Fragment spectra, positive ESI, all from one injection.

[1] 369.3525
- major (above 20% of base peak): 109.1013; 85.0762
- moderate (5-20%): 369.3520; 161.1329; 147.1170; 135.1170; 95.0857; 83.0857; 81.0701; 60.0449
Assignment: Ion formula probably C27H45+. It comes off at 7.5 min.

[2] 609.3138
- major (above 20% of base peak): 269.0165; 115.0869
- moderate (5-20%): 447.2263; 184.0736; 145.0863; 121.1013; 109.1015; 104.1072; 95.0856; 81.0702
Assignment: Low-mass fragments fit 145.0863 C7H13O3+, 115.0869 C5H11N2O+, 109.1015 C8H13+, 104.1072 C5H14NO+, 95.0856 C7H11+, 81.0702 C6H9+. Possible markers: 104.1072 (choline). Candidate ion formulas, none certain: C29H45N4O10+, score 0.09. It comes off at 6.8 min.

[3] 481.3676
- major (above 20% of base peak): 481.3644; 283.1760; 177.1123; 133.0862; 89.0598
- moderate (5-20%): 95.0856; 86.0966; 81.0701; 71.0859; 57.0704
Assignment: Low-mass fragments fit 133.0862 C6H13O3+, 95.0856 C7H11+, 89.0598 C4H9O2+, 86.0966 C5H12N+, 81.0701 C6H9+, 71.0859 C5H11+, 57.0704 C4H9+. Possible markers: 133.0862 (polyethylene glycol unit), 89.0598 (polyethylene glycol unit), 86.0966 (leucine or isoleucine immonium). It comes off at 6.8 min.

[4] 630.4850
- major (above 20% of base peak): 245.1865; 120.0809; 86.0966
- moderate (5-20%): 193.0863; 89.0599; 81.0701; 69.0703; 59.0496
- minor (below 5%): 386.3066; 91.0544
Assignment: Ion formula probably C37H64N3O5+. It comes off at 6.9 min.
Assigned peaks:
- m/z 59.0496 C3H7O+
- m/z 69.0703 C5H9+
- m/z 81.0701 C6H9+
- m/z 86.0966 C5H12N+
- m/z 91.0544 C7H7+
- m/z 120.0809 C8H10N+
- m/z 193.0863 C11H13O3+
- m/z 245.1865 C12H25N2O3+
- m/z 386.3066 C25H40NO2+

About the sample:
Source: Mus musculus
MS platform: Q Exactive
Method: C18 positive mode DDA Q Exactive
Material: feces
Data set: Maternal Infant Mouse Antibiotics
Accession: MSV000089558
